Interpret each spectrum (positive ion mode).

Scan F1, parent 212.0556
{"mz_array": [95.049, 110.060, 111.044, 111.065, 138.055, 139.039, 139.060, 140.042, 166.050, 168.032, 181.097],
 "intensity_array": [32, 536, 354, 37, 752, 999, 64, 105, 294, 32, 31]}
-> Likely DIMBOA, COc1ccc2c(c1)OC(O)C(=O)N2O (C9H9NO5, [M+H]+). (p = 0.74). RT = 0.6 min.
Possible structures for C9H9NO5 [M+H]+ (probability): 74% DIMBOA, COc1ccc2c(c1)OC(O)C(=O)N2O | 3% 2,5-dihydroxy-7-methoxy-4H-1,4-benzoxazin-3-one, COc1cc(O)c2c(c1)OC(O)C(=O)N2 | 23% none of these
Fragment ions: 166.050 C8H8NO3+ (CH2O2 lost) | 139.039 C7H7O3+ (C2H3NO2 lost) | 138.055 C7H8NO2+ (C2H2O3 lost) | 111.044 C6H7O2+ (C3H3NO3 lost) | 110.060 C6H8NO+ (C3H2O4 lost)

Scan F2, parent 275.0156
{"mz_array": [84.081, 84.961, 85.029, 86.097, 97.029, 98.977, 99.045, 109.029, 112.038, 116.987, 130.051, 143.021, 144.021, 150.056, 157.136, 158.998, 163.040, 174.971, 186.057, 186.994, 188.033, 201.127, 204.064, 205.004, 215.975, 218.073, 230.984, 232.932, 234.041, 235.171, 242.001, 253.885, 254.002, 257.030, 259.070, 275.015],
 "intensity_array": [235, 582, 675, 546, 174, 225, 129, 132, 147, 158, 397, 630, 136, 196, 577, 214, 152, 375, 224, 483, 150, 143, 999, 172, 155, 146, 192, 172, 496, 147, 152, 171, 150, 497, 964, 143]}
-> By mass alone: 109.029 C6H5O2+, 97.029 C5H5O2+. RT = 0.6 min

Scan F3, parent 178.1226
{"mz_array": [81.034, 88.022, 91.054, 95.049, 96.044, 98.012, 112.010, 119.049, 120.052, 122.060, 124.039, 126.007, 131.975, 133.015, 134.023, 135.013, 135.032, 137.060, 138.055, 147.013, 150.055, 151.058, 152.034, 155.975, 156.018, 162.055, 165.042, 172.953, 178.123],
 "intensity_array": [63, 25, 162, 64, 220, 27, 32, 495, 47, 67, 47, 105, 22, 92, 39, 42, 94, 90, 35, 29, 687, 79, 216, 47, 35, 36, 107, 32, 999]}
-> Ion formula C11H16NO+; adduct and structure open. RT = 0.6 min

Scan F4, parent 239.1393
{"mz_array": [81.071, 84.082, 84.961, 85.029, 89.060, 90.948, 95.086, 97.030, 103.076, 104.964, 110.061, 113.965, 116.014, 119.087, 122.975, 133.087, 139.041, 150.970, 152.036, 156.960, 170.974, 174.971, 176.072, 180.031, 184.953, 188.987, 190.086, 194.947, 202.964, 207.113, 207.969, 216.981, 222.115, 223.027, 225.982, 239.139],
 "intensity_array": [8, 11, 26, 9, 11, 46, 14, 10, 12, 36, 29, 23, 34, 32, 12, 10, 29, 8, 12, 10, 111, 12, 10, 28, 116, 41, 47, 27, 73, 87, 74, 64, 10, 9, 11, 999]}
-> Tentative composition C12H19N2O3+. This ion alone may not settle the call. RT = 0.6 min

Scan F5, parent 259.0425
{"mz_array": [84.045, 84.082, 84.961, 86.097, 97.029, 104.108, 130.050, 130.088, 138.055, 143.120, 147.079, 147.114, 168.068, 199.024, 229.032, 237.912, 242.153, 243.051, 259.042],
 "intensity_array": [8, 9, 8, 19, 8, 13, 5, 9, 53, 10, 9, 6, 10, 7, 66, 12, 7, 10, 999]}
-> Mass differences fit CH2O to 229.032. By mass alone: 97.029 C5H5O2+. RT = 0.6 min

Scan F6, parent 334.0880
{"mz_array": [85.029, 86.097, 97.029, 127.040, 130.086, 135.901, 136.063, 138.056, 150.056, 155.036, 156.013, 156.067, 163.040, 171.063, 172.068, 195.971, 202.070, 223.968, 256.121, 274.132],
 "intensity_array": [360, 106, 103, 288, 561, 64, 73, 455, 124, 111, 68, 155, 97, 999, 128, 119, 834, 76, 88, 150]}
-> By mass alone: 97.029 C5H5O2+, 86.097 C5H12N+, 85.029 C4H5O2+. RT = 0.6 min

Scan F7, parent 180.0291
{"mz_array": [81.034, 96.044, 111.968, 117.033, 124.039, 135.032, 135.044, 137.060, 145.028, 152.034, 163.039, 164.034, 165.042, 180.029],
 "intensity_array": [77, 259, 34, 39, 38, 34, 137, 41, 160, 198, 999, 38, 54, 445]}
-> Ion formula C8H6NO4+; adduct and structure open. This scan alone may not settle the call. Some main peaks are unassigned, so the spectrum may be mixed. RT = 0.6 min

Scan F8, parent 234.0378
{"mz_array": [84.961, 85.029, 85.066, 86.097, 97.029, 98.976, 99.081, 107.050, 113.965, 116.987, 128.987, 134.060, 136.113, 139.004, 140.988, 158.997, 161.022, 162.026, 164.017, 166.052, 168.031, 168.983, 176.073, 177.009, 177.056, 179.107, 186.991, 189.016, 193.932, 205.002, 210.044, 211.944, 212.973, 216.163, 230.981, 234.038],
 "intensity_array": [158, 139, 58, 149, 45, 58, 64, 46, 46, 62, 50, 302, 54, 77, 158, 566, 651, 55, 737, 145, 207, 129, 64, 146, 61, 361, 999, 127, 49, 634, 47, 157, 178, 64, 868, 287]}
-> Ion formula C9H9NNaO5+; adduct and structure open. This ion alone may not settle the call. Some main peaks are unassigned, so the spectrum may be mixed. RT = 0.6 min

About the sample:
Source: Zea mays
Mass spectrometer: Q-Exactive
Preparation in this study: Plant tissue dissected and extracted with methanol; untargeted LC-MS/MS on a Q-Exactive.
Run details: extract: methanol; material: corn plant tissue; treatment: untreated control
Data set: Corn-Bacillus Interaction V
